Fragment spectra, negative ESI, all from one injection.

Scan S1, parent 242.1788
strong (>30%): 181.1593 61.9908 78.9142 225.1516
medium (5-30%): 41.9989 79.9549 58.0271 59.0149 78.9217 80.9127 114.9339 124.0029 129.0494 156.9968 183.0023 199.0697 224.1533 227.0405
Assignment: Mass differences fit NH3 to 225.1516. Low-mass fragments fit 59.0149 C2H3O2-. No formula scored well. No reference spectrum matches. The spectrum may be mixed. tR 1.2 min.

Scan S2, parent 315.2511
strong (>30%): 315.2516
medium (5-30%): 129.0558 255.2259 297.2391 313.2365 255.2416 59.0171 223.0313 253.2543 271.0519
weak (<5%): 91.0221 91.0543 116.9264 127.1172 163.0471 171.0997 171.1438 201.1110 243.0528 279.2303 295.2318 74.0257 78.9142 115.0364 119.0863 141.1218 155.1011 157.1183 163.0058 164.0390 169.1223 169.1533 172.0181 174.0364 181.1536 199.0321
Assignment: Mass differences fit H2O to 297.2391, 2 H2O to 279.2303. Low-mass fragments fit 74.0257 C2H4NO2-. Often a marker: 74.0257 (glycinate); isomers are possible. No formula scored well. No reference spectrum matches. tR 1.2 min.

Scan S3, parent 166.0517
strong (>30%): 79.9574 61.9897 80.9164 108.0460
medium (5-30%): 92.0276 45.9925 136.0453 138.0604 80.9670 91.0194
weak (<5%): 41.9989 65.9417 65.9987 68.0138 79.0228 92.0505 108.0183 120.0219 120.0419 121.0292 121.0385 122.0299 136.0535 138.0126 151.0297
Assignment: Best ion formula, uncertain: C8H8NO3-. The spectrum may be mixed. tR 1.3 min.

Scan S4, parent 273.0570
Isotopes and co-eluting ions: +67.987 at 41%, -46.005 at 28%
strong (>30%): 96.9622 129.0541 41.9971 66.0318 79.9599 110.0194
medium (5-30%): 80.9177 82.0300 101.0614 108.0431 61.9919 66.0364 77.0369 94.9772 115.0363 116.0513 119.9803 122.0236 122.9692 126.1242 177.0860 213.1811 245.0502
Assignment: Low-mass fragments fit 116.0513 C8H6N-, 101.0614 C5H9O2-, 82.0300 C4H4NO-. No formula scored well. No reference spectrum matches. tR 1.3 min.

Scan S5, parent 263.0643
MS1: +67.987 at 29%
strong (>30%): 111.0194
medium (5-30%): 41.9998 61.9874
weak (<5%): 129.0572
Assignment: Low-mass fragments fit 111.0194 C4H3N2O2-. Tentative formulas, best first: C10H10F3N2O3- (85% of fragment height). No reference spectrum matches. tR 1.3 min.

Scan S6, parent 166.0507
strong (>30%): 108.0445 [C6H6NO- (C2H2O2 lost)] 61.9886 79.9598 80.9201
medium (5-30%): 92.0275 138.0603 80.9644 92.0356 94.0346 166.0516 [C8H8NO3- precursor]
weak (<5%): 45.0001 45.9953 79.0178 [C5H3O- (C3H5NO2 lost)] 92.0531 106.0354 120.0449 [C7H6NO- (CH2O2 lost)] 121.0353 136.0207 136.0436 151.0313
Assignment: Best ion formula, uncertain: C8H8NO3-. This spectrum alone may not be enough to confirm it. tR 1.3 min.

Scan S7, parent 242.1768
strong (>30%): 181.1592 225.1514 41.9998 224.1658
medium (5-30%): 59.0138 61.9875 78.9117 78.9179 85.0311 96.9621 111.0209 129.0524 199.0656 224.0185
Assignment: The ion is C13H24NO3-. A better scan would help confirm this. tR 1.3 min.

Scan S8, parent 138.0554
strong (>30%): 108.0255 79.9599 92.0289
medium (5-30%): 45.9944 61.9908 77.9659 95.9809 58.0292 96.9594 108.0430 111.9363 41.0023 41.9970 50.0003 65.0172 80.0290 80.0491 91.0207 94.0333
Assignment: Best ion formula, uncertain: C7H8NO2-. Much of the strong signal is not assigned to this ion. The spectrum may be mixed. tR 1.4 min.

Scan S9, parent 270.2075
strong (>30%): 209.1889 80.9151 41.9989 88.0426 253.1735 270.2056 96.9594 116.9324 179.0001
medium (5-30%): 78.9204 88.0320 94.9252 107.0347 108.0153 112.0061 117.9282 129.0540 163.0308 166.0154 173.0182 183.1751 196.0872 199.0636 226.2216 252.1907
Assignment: Best ion formula, uncertain: C15H28NO3-. A better scan would help confirm this. Much of the strong signal is not assigned to this ion. tR 1.4 min.

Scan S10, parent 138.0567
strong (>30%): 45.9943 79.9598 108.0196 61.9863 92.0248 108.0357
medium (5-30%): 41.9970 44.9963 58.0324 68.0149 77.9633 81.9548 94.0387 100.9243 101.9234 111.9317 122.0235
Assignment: The ion is C7H8NO2-. A better scan would help confirm this. Much of the strong signal is not assigned to this ion. The spectrum may be mixed. tR 1.4 min.

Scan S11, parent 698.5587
strong (>30%): 536.4940 [C38H64O-•] 179.0546 [C6H11O6-] 279.2322 [C18H31O2-] 537.5001
medium (5-30%): 89.0209 119.0340 [C4H7O4-] 101.0302 113.0256 [C5H5O3-] 143.0343 [C6H7O4-] 161.0453 [C6H9O5-] 253.2181 [C16H29O2-] 281.2481 [C18H33O2-] 59.0148 [C2H3O2-] 71.0068 89.0288 129.0524 149.0434 179.0640 251.2031 [C16H27O2-] 253.2382 255.2188 444.2805 537.5262 [C35H69O3-]
Assignment: Likely formula C40H77NO8 ([M-H]-, ion C40H76NO8-). Class: Sphingolipids. tR 1.4 min.

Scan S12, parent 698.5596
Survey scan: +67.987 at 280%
strong (>30%): 536.4940 [C38H64O-•]
medium (5-30%): 279.2369 253.2226 119.0355 [C4H7O4-] 89.0275 179.0546 [C6H11O6-] 59.0138 [C2H3O2-] 113.0241 [C5H5O3-] 101.0218 161.0489 537.5067 [C38H65O-] 71.0139 [C3H3O2-] 281.2505 [C18H33O2-] 143.0326 255.2322 [C16H31O2-] 436.2964
weak (<5%): 85.0310 129.0540 131.0329 146.9630 149.0434 204.9287 251.2097 254.2343 267.2364 280.2287 353.0476 375.0154 375.0399 417.2322 537.4839 617.4725 696.3619
Assignment: Likely the lipid HexCer 34:1;O2 (C40H77NO8, [M-H]-). tR 1.4 min.

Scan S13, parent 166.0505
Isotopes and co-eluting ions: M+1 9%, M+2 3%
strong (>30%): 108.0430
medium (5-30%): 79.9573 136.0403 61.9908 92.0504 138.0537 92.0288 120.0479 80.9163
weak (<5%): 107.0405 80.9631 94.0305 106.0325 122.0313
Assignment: The ion is C8H8NO3-. A better scan would help confirm this. Much of the strong signal is not assigned to this ion. tR 1.4 min.

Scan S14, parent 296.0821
strong (>30%): 134.0467 [C5H4N5-]
medium (5-30%): 129.0557 [C6H9O3-]
weak (<5%): 61.9886 235.9940
Assignment: Tentatively 5'-methylthioadenosine, CSCC1OC(n2cnc3c(N)ncnc32)C(O)C1O (C11H15N5O3S, [M-H]-). tR 1.4 min.
Ranked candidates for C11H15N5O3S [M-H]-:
  5'-methylthioadenosine, CSCC1OC(n2cnc3c(N)ncnc32)C(O)C1O 0.52
  other 0.48

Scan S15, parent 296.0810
strong (>30%): 134.0485 [C7H6N2O-•]
medium (5-30%): 107.0378 129.0511
weak (<5%): 61.9887 235.9877
Assignment: Tentatively 5'-methylthioadenosine, CSCC1OC(n2cnc3c(N)ncnc32)C(O)C1O (C11H15N5O3S, [M-H]-). tR 1.4 min.
Ranked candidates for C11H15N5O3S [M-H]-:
  5'-methylthioadenosine, CSCC1OC(n2cnc3c(N)ncnc32)C(O)C1O 0.52
  other 0.48

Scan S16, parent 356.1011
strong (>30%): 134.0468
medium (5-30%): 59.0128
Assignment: [M+CH3COO]- of C11H15N5O3S, probably 5'-methylthioadenosine, CSCC1OC(n2cnc3c(N)ncnc32)C(O)C1O. tR 1.4 min.
Ranked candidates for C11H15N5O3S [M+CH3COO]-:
  5'-methylthioadenosine, CSCC1OC(n2cnc3c(N)ncnc32)C(O)C1O 0.81
  other 0.19

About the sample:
Organism or sample type: Homo sapiens
Mass spectrometer: ABI Sciex 6600 TripleTOF
Preparation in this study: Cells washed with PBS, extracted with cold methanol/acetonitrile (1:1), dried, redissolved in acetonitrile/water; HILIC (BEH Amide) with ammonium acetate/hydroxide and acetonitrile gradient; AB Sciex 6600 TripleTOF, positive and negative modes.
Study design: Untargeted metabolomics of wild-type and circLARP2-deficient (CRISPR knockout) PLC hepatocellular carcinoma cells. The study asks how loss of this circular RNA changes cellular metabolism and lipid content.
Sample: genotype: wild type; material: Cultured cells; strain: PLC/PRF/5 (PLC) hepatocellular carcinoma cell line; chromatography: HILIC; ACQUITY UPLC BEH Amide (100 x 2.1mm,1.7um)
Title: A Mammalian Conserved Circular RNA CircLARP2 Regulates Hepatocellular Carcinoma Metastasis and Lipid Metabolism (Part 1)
